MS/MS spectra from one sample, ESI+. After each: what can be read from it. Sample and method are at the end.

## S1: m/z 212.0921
Masse 103.054 Int. 7.9 C8H7+ (C2H7NO4 lost)
Masse 104.051 Int. 2.1
Masse 105.058 Int. 3.8
Masse 106.029 Int. 2.4
Masse 107.037 Int. 1.9
Masse 108.043 Int. 2.7
Masse 117.058 Int. 1.9
Masse 119.048 Int. 2.4
Masse 120.044 Int. 5.0 C7H6NO+ (C3H8O3 lost)
Masse 120.081 Int. 43.1 C8H10N+ (C2H4O4 lost)
Masse 121.028 Int. 2.0
Masse 121.083 Int. 4.6
Masse 130.065 Int. 4.4 C9H8N+ (CH6O4 lost)
Masse 132.081 Int. 3.5
Masse 133.052 Int. 8.0
Masse 134.023 Int. 4.9 C7H4NO2+ (C3H10O2 lost)
Masse 135.031 Int. 12.3
Masse 136.038 Int. 3.5
Masse 146.061 Int. 2.1
Masse 148.039 Int. 5.7 C8H6NO2+ (C2H8O2 lost)
Masse 148.076 Int. 54.4 C9H10NO+ (CH2O2 + H2O lost)
Masse 149.078 Int. 5.5
Masse 152.033 Int. 2.7
Masse 153.042 Int. 2.8
Masse 158.060 Int. 3.2
Masse 176.070 Int. 100.0 C10H10NO2+ (2 H2O lost)
Masse 177.073 Int. 12.9
Masse 194.080 Int. 9.6 C10H12NO3+ (H2O lost)
Interpretation: Tentatively CC(O)CNc1c(O)cccc1C(=O)O or a related isomer (C10H13NO4, [M+H]+). RT 35 s.
Ranked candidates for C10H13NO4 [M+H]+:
  CC(O)CNc1cc(C(=O)O)ccc1O: 0.17
  CC(O)CNc1c(O)cccc1C(=O)O: 0.10
  CC(O)CNc1ccc(O)c(C(=O)O)c1 (in silico): 0.07
  none of these: 0.66

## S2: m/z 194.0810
Masse 94.067 Int. 23.1 C6H8N+ (C4H4O3 lost)
Masse 96.044 Int. 27.3 C5H6NO+ (C5H6O2 lost)
Masse 103.052 Int. 23.4 C8H7+ (C2H5NO3 lost)
Masse 104.052 Int. 14.7
Masse 105.055 Int. 13.8 C4H9O3+ (C6H3N lost)
Masse 108.046 Int. 49.0 C6H6NO+ (C4H6O2 lost)
Masse 110.060 Int. 23.0 C6H8NO+ (C4H4O2 lost)
Masse 115.054 Int. 14.3 C9H7+ (CH5NO3 lost)
Masse 119.075 Int. 17.2
Masse 120.051 Int. 15.8
Masse 120.081 Int. 35.1 C8H10N+ (C2H2O3 lost)
Masse 121.084 Int. 31.5
Masse 132.081 Int. 15.0 C9H10N+ (CH2O3 lost)
Masse 133.054 Int. 22.4
Masse 134.056 Int. 14.5
Masse 135.040 Int. 20.3
Masse 136.039 Int. 100.0 C7H6NO2+ (C3H6O lost)
Masse 137.072 Int. 14.2
Masse 148.077 Int. 58.5 C9H10NO+ (CH2O2 lost)
Masse 149.044 Int. 15.1
Masse 150.075 Int. 13.2
Masse 150.094 Int. 16.4
Masse 151.119 Int. 14.2
Masse 154.051 Int. 20.3 C7H8NO3+ (C3H4 lost)
Masse 165.066 Int. 18.9
Masse 176.069 Int. 98.1 C10H10NO2+ (H2O lost)
Masse 177.074 Int. 25.1
Masse 179.121 Int. 15.8
Interpretation: Likely formula C10H11NO3 ([M+H]+, ion C10H12NO3+). RT 36 s.

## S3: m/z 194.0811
Masse 103.051 Int. 21.6
Masse 104.051 Int. 19.2
Masse 106.030 Int. 20.2 C6H4NO+ (C4H8O2 lost)
Masse 107.049 Int. 19.8 C7H7O+ (C3H5NO2 lost)
Masse 108.045 Int. 46.4 C6H6NO+ (C4H6O2 lost)
Masse 120.045 Int. 32.5 C7H6NO+ (C3H6O2 lost)
Masse 120.080 Int. 82.6 C8H10N+ (C2H2O3 lost)
Masse 121.029 Int. 20.5 C7H5O2+ (C3H7NO lost)
Masse 121.082 Int. 17.2
Masse 130.068 Int. 19.2
Masse 132.081 Int. 34.2 C9H10N+ (CH2O3 lost)
Masse 134.025 Int. 20.9 C7H4NO2+ (C3H8O lost)
Masse 134.061 Int. 20.3 C8H8NO+ (C2H4O2 lost)
Masse 135.020 Int. 18.9
Masse 136.039 Int. 99.3 C7H6NO2+ (C3H6O lost)
Masse 136.075 Int. 29.0 C8H10NO+ (C2H2O2 lost)
Masse 137.075 Int. 20.7
Masse 148.076 Int. 72.7 C9H10NO+ (CH2O2 lost)
Masse 149.054 Int. 21.6
Masse 149.080 Int. 18.5
Masse 150.090 Int. 25.7 C9H12NO+ (CO2 lost)
Masse 154.048 Int. 17.4 C7H8NO3+ (C3H4 lost)
Masse 160.015 Int. 24.6
Masse 161.079 Int. 17.2
Masse 162.024 Int. 21.8
Masse 176.071 Int. 100.0 C10H10NO2+ (H2O lost)
Masse 177.074 Int. 22.4
Masse 194.082 Int. 18.3 C10H12NO3+ precursor
Interpretation: [M+H]+ of C10H11NO3; best candidate, uncertain: prop-2-enyl 5-amino-2-hydroxybenzoate, C=CCOC(=O)c1cc(N)ccc1O. RT 37 s.
Ranked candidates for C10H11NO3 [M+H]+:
  prop-2-enyl 5-amino-2-hydroxybenzoate, C=CCOC(=O)c1cc(N)ccc1O: 0.65
  6-methyl-2-prop-2-enoxypyridine-3-carboxylic acid, C=CCOc1nc(C)ccc1C(=O)O: 0.03
  none of these: 0.32

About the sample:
Species: Homo sapiens
Mass spectrometer: maXis
Study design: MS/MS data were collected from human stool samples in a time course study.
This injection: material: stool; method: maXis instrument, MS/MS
Project: Human Stool Study from Human Stool
Tags: Human, Time Course, Stool
